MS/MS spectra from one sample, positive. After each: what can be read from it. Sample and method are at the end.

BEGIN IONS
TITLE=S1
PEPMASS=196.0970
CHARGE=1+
170.0449 54
156.1749 100
152.0705 31 C8H10NO2+ (C2H4O lost)
139.0655 27
138.0814 37
138.0548 48 C7H8NO2+ (C3H6O lost)
137.0790 18
136.0757 31 C8H10NO+ (C2H4O2 lost)
124.0394 52 C6H6NO2+ (C4H8O lost)
120.0077 20
111.0022 34
97.1017 32 C7H13+ (C3HNO3 lost)
86.0606 19 C4H8NO+
83.0861 73 C6H11+
END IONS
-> C10H14NO3+; most likely C10H13NO3 as [M+H]+. No structure assigned. RT = 4.7 min

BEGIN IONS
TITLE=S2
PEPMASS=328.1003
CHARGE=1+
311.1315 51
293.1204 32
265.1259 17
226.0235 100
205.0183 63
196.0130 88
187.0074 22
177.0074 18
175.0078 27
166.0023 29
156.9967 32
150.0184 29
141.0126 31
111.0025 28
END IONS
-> No formula scored well. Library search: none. RT = 4.7 min

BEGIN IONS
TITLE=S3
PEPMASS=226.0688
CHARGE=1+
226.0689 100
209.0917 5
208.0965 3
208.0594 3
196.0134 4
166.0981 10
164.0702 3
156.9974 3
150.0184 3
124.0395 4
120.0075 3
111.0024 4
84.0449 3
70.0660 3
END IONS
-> The ion is C8H13NNaO5+. This ion alone may not settle the call. RT = 4.8 min

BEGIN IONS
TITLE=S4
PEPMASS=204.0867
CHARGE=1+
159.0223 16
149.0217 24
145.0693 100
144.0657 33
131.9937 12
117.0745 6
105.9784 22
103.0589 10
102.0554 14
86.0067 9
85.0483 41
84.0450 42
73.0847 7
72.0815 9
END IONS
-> The ion is C8H14NO5+. This scan alone may not settle the call. RT = 4.8 min

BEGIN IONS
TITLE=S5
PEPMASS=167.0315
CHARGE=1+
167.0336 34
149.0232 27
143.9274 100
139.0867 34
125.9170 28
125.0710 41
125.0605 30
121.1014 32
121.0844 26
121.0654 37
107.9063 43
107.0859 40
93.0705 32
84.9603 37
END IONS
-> No formula scored well. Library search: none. RT = 4.8 min

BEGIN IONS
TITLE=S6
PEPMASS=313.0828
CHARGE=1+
313.0831 100 precursor
249.0847 58 C10H14N2NaO4+ (CH4OS lost)
222.0615 16 C8H11N2NaO4+•
112.0371 3 C3H7NNaO2+
110.0216 2
106.0268 4 C4H5NNaO+
END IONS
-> Tentative composition C11H18N2NaO5S+. This ion alone may not settle the call. RT = 4.9 min

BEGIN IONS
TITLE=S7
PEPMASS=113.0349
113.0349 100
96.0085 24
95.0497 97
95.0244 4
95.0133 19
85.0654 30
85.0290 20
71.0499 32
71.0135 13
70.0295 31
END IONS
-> C4H5N2O2+; most likely C4H4N2O2 as [M+H]+. No structure assigned. RT = 4.9 min

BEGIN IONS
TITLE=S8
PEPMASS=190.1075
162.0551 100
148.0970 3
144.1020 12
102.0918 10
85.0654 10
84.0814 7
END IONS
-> The ion is C8H16NO4+. Some main peaks are unassigned, so the spectrum may be mixed. RT = 4.9 min

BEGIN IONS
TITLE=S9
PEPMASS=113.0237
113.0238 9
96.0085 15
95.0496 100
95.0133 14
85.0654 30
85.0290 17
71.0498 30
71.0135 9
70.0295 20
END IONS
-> C5H5O3+; most likely C5H4O3 as [M+H]+. No structure assigned. RT = 4.9 min

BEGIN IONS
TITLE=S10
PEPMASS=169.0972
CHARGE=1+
169.0973 100 precursor
151.0395 4
145.9245 3
141.1024 9 C7H13N2O+ (CO lost)
125.0600 5 C7H9O2+ (CH4N2 lost)
124.0761 3
111.0445 18 C6H7O2+ (C2H6N2 lost)
98.0606 12 C5H8NO+ (C3H5NO lost)
96.0813 4 C6H10N+ (C2H3NO2 lost)
81.0707 3
72.0452 9 C3H6NO+ (C5H7NO lost)
70.0659 88 C4H8N+ (C4H5NO2 lost)
END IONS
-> [M+H]+ of C8H12N2O2; best candidate, uncertain: Cyclo(-Ala-Pro), CC1N=C(O)C2CCCN2C1=O. Class: Carboxylic acids and derivatives. RT = 4.9 min.
Ranked candidates for C8H12N2O2 [M+H]+: Cyclo(-Ala-Pro), CC1N=C(O)C2CCCN2C1=O (69%); not listed (31%)

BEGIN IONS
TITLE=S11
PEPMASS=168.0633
168.0649 28 precursor
150.0917 4
150.0556 6
149.9414 4
140.0822 6
140.0712 9
127.0392 16 C6H7O3+ (H4NNa lost)
126.0552 100 C6H8NO2+ (H3NaO lost)
123.0807 26
109.0288 67 C6H5O2+ (H6NNaO lost)
108.0449 26 C6H6NO+ (H5NaO2 lost)
98.0606 11 C5H8NO+ (CH3NaO2 lost)
94.0660 5 C6H8N+ (H3NaO3 lost)
81.0341 22 C5H5O+ (CH6NNaO2 lost)
END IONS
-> C6H11NNaO3+; most likely C6H11NO3 as [M+Na]+. No structure assigned. Class: Carboxylic acids and derivatives. This ion alone may not settle the call. RT = 5.0 min

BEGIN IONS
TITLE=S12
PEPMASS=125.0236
125.0236 76 precursor
107.0497 3
97.0653 7
97.0289 63 C5H5O2+ (CO lost)
83.0610 6
79.0549 9
79.0185 100 C5H3O+ (CH2O2 lost)
END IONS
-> Tentative composition C6H5O3+. RT = 5.0 min.
Ranked candidates: O=C1C=CC(O)=CC1=O as [M+H]+ (in silico) (8%); 2,5-Furandicarboxaldehyde, O=Cc1ccc(C=O)o1 as [M+H]+ (6%); cis,cis-muconic acid, O=C(O)C=CC=CC(=O)O as [M+H-H2O]+ (5%); 2-(5-oxofuran-2-ylidene)acetaldehyde, O=CC=C1C=CC(=O)O1 as [M+H]+ (3%); not listed (78%)

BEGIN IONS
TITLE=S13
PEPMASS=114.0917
114.0917 88 precursor
96.0530 47
96.0167 5
91.0579 29
90.9483 5
86.0682 15
86.0607 100 C4H8NO+ (C2H4 lost)
73.0476 6
72.9379 7
72.0815 37 C4H10N+ (C2H2O lost)
72.0532 11
72.0452 20 C3H6NO+ (C3H6 lost)
71.0499 7 C4H7O+ (C2H5N lost)
71.0328 4
END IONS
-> C6H12NO+; most likely C6H11NO as [M+H]+. No structure assigned. RT = 5.0 min

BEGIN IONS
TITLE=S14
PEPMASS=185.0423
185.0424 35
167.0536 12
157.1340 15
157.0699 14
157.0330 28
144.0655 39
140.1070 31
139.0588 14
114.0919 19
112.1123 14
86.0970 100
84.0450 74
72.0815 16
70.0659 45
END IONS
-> No formula scored well. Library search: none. RT = 5.0 min

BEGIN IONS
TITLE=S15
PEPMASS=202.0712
184.0605 36 C8H10NO4+ (H2O lost)
156.1384 65
156.0657 100 C7H10NO3+ (CH2O2 lost)
142.1228 16
142.0865 7
142.0499 45 C6H8NO3+ (C2H4O2 lost)
138.1280 7
124.0397 8 C6H6NO2+ (C2H6O3 lost)
114.0553 47 C5H8NO2+ (C3H4O3 lost)
102.0553 12 C4H8NO2+
100.0762 13 C5H10NO+
88.0397 9 C3H6NO2+
86.0972 9 C5H12N+
84.0449 11 C4H6NO+
END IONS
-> C8H12NO5+; most likely C8H11NO5 as [M+H]+. No structure assigned. RT = 5.1 min

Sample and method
Organism listed for the study: Streptomyces
Mass spectrometer: Q Exactive
Run details: genotype: wild type; extract: methanol
Project: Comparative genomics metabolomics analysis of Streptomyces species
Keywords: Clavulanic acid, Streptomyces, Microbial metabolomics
